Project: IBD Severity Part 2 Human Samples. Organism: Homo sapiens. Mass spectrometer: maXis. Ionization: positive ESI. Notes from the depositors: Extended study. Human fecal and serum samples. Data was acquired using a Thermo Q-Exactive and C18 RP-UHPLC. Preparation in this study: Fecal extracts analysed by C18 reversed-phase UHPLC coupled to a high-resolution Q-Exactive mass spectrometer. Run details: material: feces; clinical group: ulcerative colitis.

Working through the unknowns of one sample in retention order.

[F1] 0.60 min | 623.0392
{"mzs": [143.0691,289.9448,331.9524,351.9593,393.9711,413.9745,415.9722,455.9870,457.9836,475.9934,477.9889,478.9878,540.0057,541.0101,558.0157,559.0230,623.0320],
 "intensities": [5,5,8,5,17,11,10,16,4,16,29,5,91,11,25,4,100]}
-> Likely inorganic or metal-containing ion. This scan alone may not settle the call. (p = 0.78)

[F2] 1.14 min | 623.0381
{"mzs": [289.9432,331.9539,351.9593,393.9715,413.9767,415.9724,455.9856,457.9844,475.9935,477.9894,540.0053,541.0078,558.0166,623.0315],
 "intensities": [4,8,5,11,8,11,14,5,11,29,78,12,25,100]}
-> Likely inorganic or metal-containing ion. This scan alone may not settle the call. (p = 0.78)

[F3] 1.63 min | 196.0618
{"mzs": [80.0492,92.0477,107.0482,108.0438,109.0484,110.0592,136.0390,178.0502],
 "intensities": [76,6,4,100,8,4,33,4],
 "ann": ["C5H6N+","","C7H7O+ (C2H3NO3 lost)","C6H6NO+ (C3H4O3 lost)","","","C7H6NO2+ (C2H4O2 lost)",""]}
-> Likely N-Acetyl Mesalazine, CC(=O)Nc1ccc(O)c(C(=O)O)c1 (C9H9NO4, [M+H]+). Class: Benzene and substituted derivatives. (p = 0.83).
Ranked candidates for C9H9NO4 [M+H]+: N-Acetyl Mesalazine, CC(=O)Nc1ccc(O)c(C(=O)O)c1, p=0.83; other, p=0.17

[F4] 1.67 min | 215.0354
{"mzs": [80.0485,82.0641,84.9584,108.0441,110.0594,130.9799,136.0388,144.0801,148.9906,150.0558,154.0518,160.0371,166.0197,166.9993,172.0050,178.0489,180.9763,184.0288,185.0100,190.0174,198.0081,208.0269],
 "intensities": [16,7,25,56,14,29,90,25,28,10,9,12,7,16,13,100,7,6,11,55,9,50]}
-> Reads as calcium adduct ion (CaC6H11N2O4+). (p = 0.74)

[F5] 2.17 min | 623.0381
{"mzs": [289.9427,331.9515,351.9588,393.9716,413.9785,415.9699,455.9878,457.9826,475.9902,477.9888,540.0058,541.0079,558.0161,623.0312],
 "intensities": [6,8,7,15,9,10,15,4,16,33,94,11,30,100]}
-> Likely inorganic or metal-containing ion. This scan alone may not settle the call. (p = 0.78)

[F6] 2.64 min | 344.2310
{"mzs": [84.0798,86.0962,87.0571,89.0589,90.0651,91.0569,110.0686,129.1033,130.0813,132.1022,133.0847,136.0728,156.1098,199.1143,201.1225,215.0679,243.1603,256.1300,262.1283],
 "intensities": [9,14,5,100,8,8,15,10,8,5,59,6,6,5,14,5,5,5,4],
 "ann": ["","","","C4H9O2+ from *CCOCCO","","","","","","","C6H13O3+ from *CCOCCOCCO","","","","","","","",""]}
-> Likely heptaethylene glycol, OCCOCCOCCOCCOCCOCCOCCO (C14H30O8, [M+NH4]+). Class: Organooxygen compounds. (p = 0.78).
Ranked candidates for C14H30O8 [M+NH4]+: heptaethylene glycol, OCCOCCOCCOCCOCCOCCOCCO, p=0.78; other, p=0.22

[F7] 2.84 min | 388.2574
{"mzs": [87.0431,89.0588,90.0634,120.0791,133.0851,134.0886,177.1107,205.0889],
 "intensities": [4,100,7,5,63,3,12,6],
 "ann": ["","C4H9O2+ from *CCOCCO","","","C6H13O3+ from *CCOCCOCCO","","C8H17O4+ from *CCOCCOCCOCCO",""]}
-> Likely Octaethylene glycol, OCCOCCOCCOCCOCCOCCOCCOCCO (C16H34O9, [M+NH4]+). Class: Organooxygen compounds. (p = 0.90).
Ranked candidates for C16H34O9 [M+NH4]+: Octaethylene glycol, OCCOCCOCCOCCOCCOCCOCCOCCO, p=0.90; other, p=0.10

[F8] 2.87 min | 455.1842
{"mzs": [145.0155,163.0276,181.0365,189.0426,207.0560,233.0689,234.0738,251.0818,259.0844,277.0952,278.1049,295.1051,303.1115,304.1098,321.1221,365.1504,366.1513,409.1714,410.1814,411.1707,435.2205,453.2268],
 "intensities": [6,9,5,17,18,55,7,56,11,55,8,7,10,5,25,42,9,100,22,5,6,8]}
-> Likely metal adduct ion. (p = 0.56)

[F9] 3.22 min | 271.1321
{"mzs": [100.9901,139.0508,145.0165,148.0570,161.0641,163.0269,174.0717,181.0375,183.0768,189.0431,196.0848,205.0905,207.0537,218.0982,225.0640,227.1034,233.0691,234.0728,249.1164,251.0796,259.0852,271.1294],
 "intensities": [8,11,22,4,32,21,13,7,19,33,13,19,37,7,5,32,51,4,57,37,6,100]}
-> Reads as calcium adduct ion (CaC9H24N2O3Na+). (p = 0.55)

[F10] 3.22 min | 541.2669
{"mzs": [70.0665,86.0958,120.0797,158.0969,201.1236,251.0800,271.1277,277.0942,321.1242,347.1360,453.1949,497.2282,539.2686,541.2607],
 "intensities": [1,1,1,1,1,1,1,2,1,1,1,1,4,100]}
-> Fragments with one fitting formula: 120.0797 C8H10N+, 86.0958 C5H12N+.

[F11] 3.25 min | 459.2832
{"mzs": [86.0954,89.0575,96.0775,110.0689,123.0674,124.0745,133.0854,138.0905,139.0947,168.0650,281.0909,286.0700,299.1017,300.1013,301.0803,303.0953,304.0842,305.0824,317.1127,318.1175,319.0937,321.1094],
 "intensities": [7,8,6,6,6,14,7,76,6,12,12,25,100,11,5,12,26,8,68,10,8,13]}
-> Composition C20H43O11+; not identified further. This scan alone may not settle the call. Much of the strong signal is not assigned to this ion.

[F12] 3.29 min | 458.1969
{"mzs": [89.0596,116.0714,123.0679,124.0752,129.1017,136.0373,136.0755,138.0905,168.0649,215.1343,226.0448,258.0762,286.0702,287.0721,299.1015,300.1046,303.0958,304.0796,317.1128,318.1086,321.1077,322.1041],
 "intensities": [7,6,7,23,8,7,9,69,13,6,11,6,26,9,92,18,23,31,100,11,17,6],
 "ann": ["C4H9O2+","","","C7H10NO+","C6H13N2O+","","C8H10NO+","C8H12NO+","C8H10NO3+","","C8H8N3O5+","","C15H12NO5+","","C16H15N2O4+","","C15H15N2O5+","C15H14NO6+","","C17H18O6+•","C18H15N3O3+•","C19H16NO4+"]}
-> Ion formula probably C23H28N3O7+. (p = 0.82)

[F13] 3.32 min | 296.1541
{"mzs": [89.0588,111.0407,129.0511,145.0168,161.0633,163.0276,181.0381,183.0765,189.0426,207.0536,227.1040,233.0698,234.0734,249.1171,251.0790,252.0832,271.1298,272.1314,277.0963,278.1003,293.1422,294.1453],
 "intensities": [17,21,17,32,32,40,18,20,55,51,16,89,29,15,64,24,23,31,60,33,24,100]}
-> Fragments with one fitting formula: 89.0588 C4H9O2+.

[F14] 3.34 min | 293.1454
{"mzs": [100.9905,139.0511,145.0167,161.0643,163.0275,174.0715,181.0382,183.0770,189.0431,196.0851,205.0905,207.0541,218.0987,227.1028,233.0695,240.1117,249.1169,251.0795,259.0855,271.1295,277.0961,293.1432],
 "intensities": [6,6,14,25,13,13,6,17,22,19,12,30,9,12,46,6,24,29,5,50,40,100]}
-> Reads as calcium adduct ion (CaC15H25O3+). (p = 0.55)

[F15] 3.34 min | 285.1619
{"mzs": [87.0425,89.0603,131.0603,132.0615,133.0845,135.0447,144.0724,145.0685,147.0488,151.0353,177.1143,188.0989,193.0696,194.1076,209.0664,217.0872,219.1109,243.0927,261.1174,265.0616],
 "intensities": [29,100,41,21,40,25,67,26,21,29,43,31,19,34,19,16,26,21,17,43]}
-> Ion formula probably C17H21N2O2+. This ion alone may not settle the call. Much of the strong signal is not assigned to this ion.

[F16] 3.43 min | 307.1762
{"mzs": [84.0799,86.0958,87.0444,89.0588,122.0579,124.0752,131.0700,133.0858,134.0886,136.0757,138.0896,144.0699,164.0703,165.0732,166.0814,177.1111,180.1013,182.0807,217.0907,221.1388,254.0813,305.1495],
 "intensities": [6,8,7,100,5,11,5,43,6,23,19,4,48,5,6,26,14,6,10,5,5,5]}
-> Fragments with one fitting formula: 133.0858 C6H13O3+, 131.0700 C6H11O3+, 124.0752 C7H10NO+, 89.0588 C4H9O2+, 86.0958 C5H12N+, 84.0799 C5H10N+.

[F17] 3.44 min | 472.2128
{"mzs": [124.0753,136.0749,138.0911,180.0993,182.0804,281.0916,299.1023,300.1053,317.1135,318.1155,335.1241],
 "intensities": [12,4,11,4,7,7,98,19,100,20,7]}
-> Ion formula probably C24H30N3O7+.

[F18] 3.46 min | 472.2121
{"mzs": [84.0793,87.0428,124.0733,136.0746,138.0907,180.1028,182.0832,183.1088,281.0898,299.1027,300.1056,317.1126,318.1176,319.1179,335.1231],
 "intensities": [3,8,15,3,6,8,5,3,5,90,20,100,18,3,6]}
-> Ion formula probably C24H30N3O7+.

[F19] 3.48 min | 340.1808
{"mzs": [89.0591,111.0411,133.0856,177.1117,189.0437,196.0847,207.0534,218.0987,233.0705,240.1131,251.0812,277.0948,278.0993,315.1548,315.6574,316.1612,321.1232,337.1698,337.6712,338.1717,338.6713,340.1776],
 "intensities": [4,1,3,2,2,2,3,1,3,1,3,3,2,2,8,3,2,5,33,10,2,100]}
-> Fragments with one fitting formula: 133.0856 C6H13O3+, 89.0591 C4H9O2+.

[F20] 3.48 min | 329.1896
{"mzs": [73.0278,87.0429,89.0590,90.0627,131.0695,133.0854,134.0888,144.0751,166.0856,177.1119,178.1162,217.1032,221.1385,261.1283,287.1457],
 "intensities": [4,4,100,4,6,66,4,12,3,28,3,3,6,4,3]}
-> Fragments with one fitting formula: 144.0751 C5H10N3O2+, 133.0854 C6H13O3+, 131.0695 C6H11O3+, 89.0590 C4H9O2+.

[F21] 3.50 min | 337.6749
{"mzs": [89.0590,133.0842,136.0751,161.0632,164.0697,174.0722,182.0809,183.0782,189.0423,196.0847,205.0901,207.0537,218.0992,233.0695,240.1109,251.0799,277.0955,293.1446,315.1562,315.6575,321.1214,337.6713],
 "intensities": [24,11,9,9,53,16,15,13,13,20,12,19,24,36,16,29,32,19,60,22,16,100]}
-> Fragments with one fitting formula: 136.0751 C8H10NO+, 89.0590 C4H9O2+.

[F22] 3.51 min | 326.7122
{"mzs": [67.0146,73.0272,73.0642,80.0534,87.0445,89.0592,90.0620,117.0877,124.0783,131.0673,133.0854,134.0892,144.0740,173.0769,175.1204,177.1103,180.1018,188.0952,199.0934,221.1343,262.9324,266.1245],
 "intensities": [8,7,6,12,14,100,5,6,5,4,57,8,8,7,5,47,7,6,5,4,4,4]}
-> Fragments with one fitting formula: 89.0592 C4H9O2+, 73.0642 C4H9O+, 73.0272 C3H5O2+.
